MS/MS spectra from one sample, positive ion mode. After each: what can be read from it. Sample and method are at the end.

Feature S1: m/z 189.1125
189.112;100.0 "C9H17O4+ (precursor)"
177.968;2.8
173.115;2.8
172.104;3.2
171.101;39.1 "C9H15O3+ (loss of H2O)"
171.033;2.2
161.986;2.3
158.992;2.0
157.160;2.2
153.092;2.1 "C9H13O2+ (loss of 2 H2O)"
152.949;2.3
143.106;3.8 "C8H15O2+ (loss of CH2O2)"
135.077;2.3
126.098;5.9
125.096;22.8 "C8H13O+ (loss of CH2O2 + H2O)"
119.114;3.0
111.080;2.4 "C7H11O+ (loss of C2H6O3)"
107.085;2.3 "C8H11+ (loss of CH6O4)"
103.887;2.0
101.097;2.1 "C6H13O+ (loss of C3H4O3)"
98.118;2.6
98.105;4.4
97.100;25.3 "C7H13+ (loss of C2H4O4)"
97.065;1.9 "C6H9O+ (loss of C3H8O3)"
91.051;2.0
83.086;3.6 "C6H11+"
81.070;2.1 "C6H9+"
77.033;2.0
Tentatively Azelaic acid, O=C(O)CCCCCCCC(=O)O (C9H16O4, [M+H]+). Likely class: Fatty Acyls. Estimated probability 0.66. Eluted at 193 s.
Candidates for C9H16O4 [M+H]+, with the chance of each: 0.66 Azelaic acid, O=C(O)CCCCCCCC(=O)O; 0.34 not listed

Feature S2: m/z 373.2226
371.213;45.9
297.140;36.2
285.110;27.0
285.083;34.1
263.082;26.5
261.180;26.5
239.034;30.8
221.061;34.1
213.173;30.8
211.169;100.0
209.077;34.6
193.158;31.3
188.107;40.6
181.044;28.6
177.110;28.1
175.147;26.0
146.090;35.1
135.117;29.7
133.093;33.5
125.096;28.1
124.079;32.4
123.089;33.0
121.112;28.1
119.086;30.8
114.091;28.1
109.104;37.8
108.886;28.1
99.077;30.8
Tentative composition C19H33O7+. Some main peaks are unassigned, so the spectrum may be mixed. Eluted at 195 s.

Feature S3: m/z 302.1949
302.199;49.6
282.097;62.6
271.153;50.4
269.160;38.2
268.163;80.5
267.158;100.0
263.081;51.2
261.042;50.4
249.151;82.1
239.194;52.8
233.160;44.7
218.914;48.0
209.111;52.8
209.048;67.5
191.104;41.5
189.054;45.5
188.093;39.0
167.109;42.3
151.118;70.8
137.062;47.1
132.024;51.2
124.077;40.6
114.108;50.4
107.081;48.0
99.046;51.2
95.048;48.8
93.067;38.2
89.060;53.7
Tentative composition C15H28NO5+. This scan alone may not settle the call. Some main peaks are unassigned, so the spectrum may be mixed. Eluted at 196 s.

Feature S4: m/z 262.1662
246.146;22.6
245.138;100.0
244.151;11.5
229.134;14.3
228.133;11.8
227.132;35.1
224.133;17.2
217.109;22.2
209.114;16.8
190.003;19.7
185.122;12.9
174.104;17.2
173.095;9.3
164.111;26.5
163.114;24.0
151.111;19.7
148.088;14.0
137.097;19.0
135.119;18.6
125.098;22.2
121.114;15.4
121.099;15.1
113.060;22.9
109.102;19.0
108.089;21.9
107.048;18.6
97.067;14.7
Tentative composition C12H24NO5+. This scan alone may not settle the call. Eluted at 197 s.

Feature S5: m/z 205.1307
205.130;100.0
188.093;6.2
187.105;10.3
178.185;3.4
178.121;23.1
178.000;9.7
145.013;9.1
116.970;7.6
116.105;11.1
Tentative composition C10H18N2NaO+. This scan alone may not settle the call. Eluted at 204 s.

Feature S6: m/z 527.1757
525.188;15.1
380.131;12.6
357.201;10.7
354.213;15.3
353.002;10.7
343.417;11.7
343.097;12.9
337.109;12.6 "C13H21O10+"
326.098;15.8
325.092;10.7 "C15H17O8+"
317.139;12.6 "C18H21O5+"
297.075;10.7
271.097;12.1 "C16H15O4+"
250.941;13.6
205.075;11.7
201.063;18.2
200.064;14.6
199.060;24.8 "C9H11O5+"
185.082;27.4 "C9H13O4+"
184.908;12.1
181.098;18.9
181.049;100.0 "C9H9O4+"
165.052;13.8
157.060;10.7
155.068;18.9
147.079;13.6
137.060;10.9 "C8H9O2+"
109.029;12.1 "C6H5O2+"
Tentative composition C24H31O13+. Estimated probability 0.86. Eluted at 205 s.

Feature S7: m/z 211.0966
211.094;14.9
197.103;9.1
195.123;27.4
175.099;10.2
150.062;25.6
149.128;4.7
149.060;100.0 "C9H9O2+ (loss of C2H6O2)"
148.110;13.6
145.020;8.1
136.072;15.4
135.079;12.3 "C9H11O+ (loss of C2H4O3)"
106.040;11.2
105.033;57.7 "C7H5O+"
102.869;11.5
101.114;11.0
97.059;14.1
84.898;10.7
78.922;1.6
77.040;1.6
Tentatively 2-(2-Hydroxyethoxy)ethyl benzoate, O=C(OCCOCCO)c1ccccc1 (C11H14O4, [M+H]+). This scan alone may not settle the call. Estimated probability 0.58. Eluted at 206 s.
Candidates for C11H14O4 [M+H]+, with the chance of each: 0.58 2-(2-Hydroxyethoxy)ethyl benzoate, O=C(OCCOCCO)c1ccccc1; 0.42 not listed

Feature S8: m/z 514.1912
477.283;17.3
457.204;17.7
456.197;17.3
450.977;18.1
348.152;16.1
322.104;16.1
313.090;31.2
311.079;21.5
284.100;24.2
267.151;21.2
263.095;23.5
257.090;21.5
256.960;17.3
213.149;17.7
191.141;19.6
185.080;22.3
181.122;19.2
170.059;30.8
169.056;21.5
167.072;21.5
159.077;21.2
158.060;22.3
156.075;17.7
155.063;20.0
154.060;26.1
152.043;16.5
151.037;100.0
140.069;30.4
Tentative composition C23H32NO12+. This scan alone may not settle the call. Some main peaks are unassigned, so the spectrum may be mixed. Eluted at 206 s.

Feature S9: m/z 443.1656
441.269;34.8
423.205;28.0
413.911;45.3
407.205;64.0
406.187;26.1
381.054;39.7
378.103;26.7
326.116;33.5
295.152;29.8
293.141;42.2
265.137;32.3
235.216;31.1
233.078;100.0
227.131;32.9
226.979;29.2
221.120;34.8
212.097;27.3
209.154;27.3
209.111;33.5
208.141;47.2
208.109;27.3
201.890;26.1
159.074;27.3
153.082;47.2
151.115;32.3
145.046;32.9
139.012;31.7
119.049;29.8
Tentative composition C22H28NaO8+. This ion alone may not settle the call. Some main peaks are unassigned, so the spectrum may be mixed. Eluted at 206 s.

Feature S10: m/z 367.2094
367.207;100.0 "C16H27N6O4+ (precursor)"
365.194;34.5
365.135;79.2
351.221;31.5
349.195;36.9 "C16H25N6O3+ (loss of H2O)"
339.215;27.4 "C15H27N6O3+ (loss of CO)"
326.209;20.2
309.180;27.4
298.148;36.9 "C12H20N5O4+ (loss of C4H7N)"
293.182;26.8
293.125;31.0 "C13H17N4O4+ (loss of C3H10N2)"
292.165;27.4 "C15H22N3O3+ (loss of CH5N3O)"
291.177;38.1 "C10H23N6O4+ (loss of C6H4)"
274.156;40.5 "C15H20N3O2+ (loss of CH7N3O2)"
271.097;22.6
267.093;23.2
265.147;24.4
252.130;22.0
251.120;35.1
234.114;21.4 "C13H16NO3+"
223.096;22.6
218.127;28.0
192.881;25.0
189.089;28.0
181.122;26.8 "C11H17O2+"
178.087;30.3 "C10H12NO2+"
115.115;29.8
101.058;27.4
Likely formula C16H26N6O4 ([M+H]+, ion C16H27N6O4+). This scan alone may not settle the call. Estimated probability 0.70. Eluted at 209 s.
Candidates for C16H26N6O4 [M+H]+, with the chance of each: 0.24 CC1CN(c2nc(N)c([N+](=O)[O-])c(N3CC(C)OC(C)C3)n2)CC(C)O1; 0.76 not listed

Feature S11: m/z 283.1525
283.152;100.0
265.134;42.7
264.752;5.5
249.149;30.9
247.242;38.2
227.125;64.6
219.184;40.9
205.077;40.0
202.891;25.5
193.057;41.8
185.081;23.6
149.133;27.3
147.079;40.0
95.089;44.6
Tentative composition C15H23O5+. This scan alone may not settle the call. Eluted at 209 s.

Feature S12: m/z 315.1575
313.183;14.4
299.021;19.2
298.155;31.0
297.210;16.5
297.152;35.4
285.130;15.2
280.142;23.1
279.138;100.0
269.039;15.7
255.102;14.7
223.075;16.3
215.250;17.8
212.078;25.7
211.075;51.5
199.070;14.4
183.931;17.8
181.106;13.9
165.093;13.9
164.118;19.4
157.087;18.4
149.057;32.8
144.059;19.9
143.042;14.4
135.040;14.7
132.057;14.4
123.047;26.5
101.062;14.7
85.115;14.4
Tentative composition C19H23O4+. Some main peaks are unassigned, so the spectrum may be mixed. Eluted at 212 s.

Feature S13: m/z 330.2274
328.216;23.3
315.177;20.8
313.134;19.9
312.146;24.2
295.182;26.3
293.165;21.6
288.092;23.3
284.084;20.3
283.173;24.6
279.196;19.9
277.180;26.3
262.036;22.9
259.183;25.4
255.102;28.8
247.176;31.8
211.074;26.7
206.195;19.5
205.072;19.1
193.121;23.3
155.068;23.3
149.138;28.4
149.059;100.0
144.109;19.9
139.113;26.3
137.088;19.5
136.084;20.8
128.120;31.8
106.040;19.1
Tentative composition C17H32NO5+. Some main peaks are unassigned, so the spectrum may be mixed. Eluted at 213 s.

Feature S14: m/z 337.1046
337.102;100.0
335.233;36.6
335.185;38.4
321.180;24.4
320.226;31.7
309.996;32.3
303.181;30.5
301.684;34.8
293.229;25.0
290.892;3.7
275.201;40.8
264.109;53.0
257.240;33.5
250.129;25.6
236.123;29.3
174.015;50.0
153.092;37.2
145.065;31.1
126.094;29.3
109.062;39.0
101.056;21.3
Tentative composition C18H18NaO5+. This ion alone may not settle the call. Some main peaks are unassigned, so the spectrum may be mixed. Eluted at 214 s.

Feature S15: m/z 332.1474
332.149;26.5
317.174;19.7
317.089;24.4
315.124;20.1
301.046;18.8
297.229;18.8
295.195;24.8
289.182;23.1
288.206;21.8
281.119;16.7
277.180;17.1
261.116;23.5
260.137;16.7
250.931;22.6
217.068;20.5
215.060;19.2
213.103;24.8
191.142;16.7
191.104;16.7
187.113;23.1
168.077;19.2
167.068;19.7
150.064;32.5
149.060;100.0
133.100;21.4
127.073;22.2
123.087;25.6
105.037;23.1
Tentative composition C18H22NO5+. This scan alone may not settle the call. Some main peaks are unassigned, so the spectrum may be mixed. Eluted at 214 s.

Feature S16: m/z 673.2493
662.160;18.3
645.224;20.0
564.189;22.4
530.946;20.3
344.101;39.3
343.103;26.4
342.184;19.3
332.146;20.0
325.092;27.1
313.137;19.3
313.089;43.4
305.088;18.6 "C12H17O9+"
288.189;18.6
271.081;19.0
256.953;22.4
242.148;21.7
229.086;18.3 "C14H13O3+"
205.072;21.0 "C8H13O6+"
199.058;20.3
182.051;19.7
181.049;100.0 "C9H9O4+"
162.100;21.0
159.002;18.0
153.055;23.4 "C8H9O3+"
151.040;39.7 "C8H7O3+"
137.059;36.6 "C8H9O2+"
113.112;19.3
109.033;24.7
Tentative composition C32H42NaO14+. This scan alone may not settle the call. Estimated probability 0.79. Eluted at 215 s.

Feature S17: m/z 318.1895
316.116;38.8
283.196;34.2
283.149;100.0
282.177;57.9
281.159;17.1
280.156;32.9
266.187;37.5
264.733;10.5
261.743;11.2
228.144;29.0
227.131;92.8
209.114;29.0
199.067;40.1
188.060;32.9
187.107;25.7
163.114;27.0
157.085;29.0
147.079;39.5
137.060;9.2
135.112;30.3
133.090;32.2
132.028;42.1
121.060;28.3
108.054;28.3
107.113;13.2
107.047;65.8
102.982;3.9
Tentative composition C15H28NO6+. The call may need more than this one scan. Some main peaks are unassigned, so the spectrum may be mixed. Eluted at 216 s.

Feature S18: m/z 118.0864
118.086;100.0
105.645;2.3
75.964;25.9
Tentative composition C5H12NO2+. This scan alone may not settle the call. Eluted at 218 s.

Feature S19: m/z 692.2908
623.208;35.6
611.231;37.1 "C29H39O14+ (loss of C5H7N)"
475.167;41.7
472.220;37.9 "C22H34NO10+"
469.179;36.4
445.176;40.2
436.235;57.6 "C23H34NO7+"
375.171;46.2 "C28H23O+"
365.135;38.6
358.112;40.2 "C15H20NO9+"
351.253;39.4 "C21H35O4+"
351.227;50.0
346.089;39.4
313.095;62.1
312.114;37.9
302.150;44.7
298.090;35.6 "C13H16NO7+"
290.079;37.9 "C18H12NO3+"
285.110;36.4 "C17H17O4+"
279.113;43.9
276.162;44.7 "C16H22NO3+"
251.124;38.6
185.098;36.4
181.044;45.5
162.065;36.4
151.037;100.0
137.054;50.0
105.076;52.3
Tentative composition C34H46NO14+. This scan alone may not settle the call. Estimated probability 0.73. Eluted at 219 s.

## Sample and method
Species: Homo sapiens
Instrument: maXis
Method: C18 positive ESI, maXis Q-TOF
Clinical group: healthy
Time: week 9
Treatment: personal products resumed
Material: skin swab, Arm
Project: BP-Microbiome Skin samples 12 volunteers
